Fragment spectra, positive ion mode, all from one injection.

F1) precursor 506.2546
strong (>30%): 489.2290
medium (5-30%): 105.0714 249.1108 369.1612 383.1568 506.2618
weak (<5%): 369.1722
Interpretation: Best ion formula, uncertain: C30H36NO6+. Confidence 0.57. Retention 85 s.
Peaks:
489.2290: C30H33O6+
369.1722: C22H25O5+
249.1108: C14H17O4+

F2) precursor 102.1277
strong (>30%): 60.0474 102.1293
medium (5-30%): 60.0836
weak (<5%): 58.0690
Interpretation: Best ion formula, uncertain: C6H16N+. Retention 124 s.

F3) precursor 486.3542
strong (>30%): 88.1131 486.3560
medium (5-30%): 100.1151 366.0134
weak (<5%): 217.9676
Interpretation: Best ion formula, uncertain: C28H49NNaO4+. Likely class: Steroids and steroid derivatives. This ion alone may not settle the call. Confidence 0.71. Retention 138 s.
Peaks:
486.3560: C28H49NNaO4+ precursor
88.1131: C5H14N+

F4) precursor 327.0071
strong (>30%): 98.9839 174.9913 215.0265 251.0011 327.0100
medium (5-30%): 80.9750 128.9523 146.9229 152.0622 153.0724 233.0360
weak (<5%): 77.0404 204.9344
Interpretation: C9H19Cl3O4P+; most likely C9H18Cl3O4P as [M+H]+. No structure assigned. Confidence 0.87. Retention 137 s.
Ranked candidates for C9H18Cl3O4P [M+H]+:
Tris(1-chloro-2-propyl)phosphate, CC(CCl)OP(=O)(OC(C)CCl)OC(C)CCl 0.15
Tris(3-chloropropyl) phosphate, O=P(OCCCCl)(OCCCCl)OCCCCl 0.03
something else 0.82

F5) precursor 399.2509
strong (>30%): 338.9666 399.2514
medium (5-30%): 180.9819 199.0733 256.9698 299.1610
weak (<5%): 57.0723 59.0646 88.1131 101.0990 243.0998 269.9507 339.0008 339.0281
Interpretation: Likely Tri(butoxyethyl)phosphate, CCCCOCCOP(=O)(OCCOCCCC)OCCOCCCC (C18H39O7P, [M+H]+). Retention 138 s.

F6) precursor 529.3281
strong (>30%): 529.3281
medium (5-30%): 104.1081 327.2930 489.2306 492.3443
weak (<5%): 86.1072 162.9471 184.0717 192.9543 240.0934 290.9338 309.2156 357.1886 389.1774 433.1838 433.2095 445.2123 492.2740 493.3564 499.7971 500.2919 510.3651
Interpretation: Best ion formula, uncertain: C26H51NaO7P+. This ion alone may not settle the call. Retention 113 s.

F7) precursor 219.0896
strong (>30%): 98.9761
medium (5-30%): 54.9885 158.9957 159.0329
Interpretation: Reads as metal adduct ion. Confidence 0.71. Retention 135 s.

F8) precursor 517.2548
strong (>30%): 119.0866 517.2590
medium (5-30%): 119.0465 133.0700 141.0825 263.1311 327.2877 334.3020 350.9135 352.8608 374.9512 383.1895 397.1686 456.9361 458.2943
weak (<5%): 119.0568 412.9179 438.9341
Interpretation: Best ion formula, uncertain: C30H38NaO6+. This ion alone may not settle the call. Retention 109 s.

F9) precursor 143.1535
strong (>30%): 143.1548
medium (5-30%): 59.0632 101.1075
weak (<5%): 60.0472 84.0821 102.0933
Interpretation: C8H19N2+; most likely C8H18N2 as [M+H]+. No structure assigned. Likely class: Organonitrogen compounds. Confidence 0.87. Retention 124 s.
Ranked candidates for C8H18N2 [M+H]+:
N,N'-di(propan-2-yl)ethene-1,2-diamine, CC(C)NC=CNC(C)C 0.06
N,N'-di(propan-2-yl)ethanimidamide, CC(=NC(C)C)NC(C)C 0.06
something else 0.88
Peaks:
143.1548: C8H19N2+ precursor
101.1075: C5H13N2+
84.0821: C5H10N+

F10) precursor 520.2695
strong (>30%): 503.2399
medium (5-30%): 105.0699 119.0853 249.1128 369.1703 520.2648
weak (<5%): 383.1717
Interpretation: Best ion formula, uncertain: C31H38NO6+. Confidence 0.58. Retention 95 s.
Peaks:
520.2648: C31H38NO6+ precursor
503.2399: C31H35O6+
369.1703: C22H25O5+
249.1128: C14H17O4+
119.0853: C9H11+
105.0699: C8H9+

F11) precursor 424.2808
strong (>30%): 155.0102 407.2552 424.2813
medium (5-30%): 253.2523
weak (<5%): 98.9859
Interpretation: Neutral losses: NH3 to 407.2552. Tentative formulas, best first: C20H43NO6P+ (79% of fragment height). Retention 103 s.

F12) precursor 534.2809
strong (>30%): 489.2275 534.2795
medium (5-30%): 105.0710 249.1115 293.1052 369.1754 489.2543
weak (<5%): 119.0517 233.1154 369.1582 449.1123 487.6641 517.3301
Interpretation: Neutral losses: C2H7N to 489.2275. Low-mass fragments fit 105.0710 C8H9+. Retention 85 s.

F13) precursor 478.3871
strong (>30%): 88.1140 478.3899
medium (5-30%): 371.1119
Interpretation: The ion is C29H52NO4+. A better scan would help confirm this. Retention 125 s.

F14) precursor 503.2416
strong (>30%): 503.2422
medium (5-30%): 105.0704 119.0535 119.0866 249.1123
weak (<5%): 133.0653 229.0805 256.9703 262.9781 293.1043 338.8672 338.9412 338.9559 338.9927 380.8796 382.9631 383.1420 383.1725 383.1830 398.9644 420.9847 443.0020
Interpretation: Low-mass fragments fit 119.0866 C9H11+, 105.0704 C8H9+. Retention 101 s.

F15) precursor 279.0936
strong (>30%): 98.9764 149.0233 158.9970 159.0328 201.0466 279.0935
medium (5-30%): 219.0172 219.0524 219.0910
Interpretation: The ion is C18H16OP+. Much of the strong signal is not assigned to this ion. Retention 140 s.

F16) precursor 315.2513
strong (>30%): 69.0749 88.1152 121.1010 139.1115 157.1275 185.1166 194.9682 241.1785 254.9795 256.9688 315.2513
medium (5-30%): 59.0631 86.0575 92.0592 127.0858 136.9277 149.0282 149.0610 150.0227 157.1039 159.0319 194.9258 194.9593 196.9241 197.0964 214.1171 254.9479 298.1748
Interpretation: [M+H]+ of C18H34O4; best candidate, uncertain: Dibutyl sebacate, CCCCOC(=O)CCCCCCCCC(=O)OCCCC. Retention 141 s.

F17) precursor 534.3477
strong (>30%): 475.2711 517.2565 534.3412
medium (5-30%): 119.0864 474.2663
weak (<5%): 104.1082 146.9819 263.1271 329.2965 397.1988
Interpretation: Low-mass fragments fit 119.0864 C9H11+, 104.1082 C5H14NO+. Retention 113 s.

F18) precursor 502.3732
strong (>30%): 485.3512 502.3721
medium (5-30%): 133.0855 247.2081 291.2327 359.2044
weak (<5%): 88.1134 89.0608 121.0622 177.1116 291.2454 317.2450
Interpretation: C27H52NO7+; most likely C27H48O7 as [M+NH4]+. No structure assigned. Confidence 0.88. Retention 84 s.
Ranked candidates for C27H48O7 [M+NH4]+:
CCCCCCC(C)(C)c1ccc(OCCOCCOCCOCCOCCOCCO)cc1 0.13
CCCCCCCCCc1ccc(OCCOCCOCCOCCOCCOCCO)cc1 0.12
something else 0.75
Peaks:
502.3721: C27H52NO7+ precursor
485.3512: C27H49O7+
359.2044: C18H31O7+

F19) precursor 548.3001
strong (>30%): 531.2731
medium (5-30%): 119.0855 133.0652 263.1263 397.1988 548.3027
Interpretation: C33H42NO6+; most likely C33H38O6 as [M+NH4]+. No structure assigned. Confidence 0.90. Retention 130 s.
Peaks:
548.3027: C33H42NO6+ precursor
531.2731: C33H39O6+
397.1988: C24H29O5+
263.1263: C15H19O4+
133.0652: C9H9O+
119.0855: C9H11+

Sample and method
Run details: run type: standard; method: reversed-phase LC-MS, positive mode, QTOF; material: lipid standards
Project: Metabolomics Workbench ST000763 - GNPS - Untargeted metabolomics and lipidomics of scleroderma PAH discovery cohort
Keywords: Metabolomics Workbench, ST000763, MS analysis
Repository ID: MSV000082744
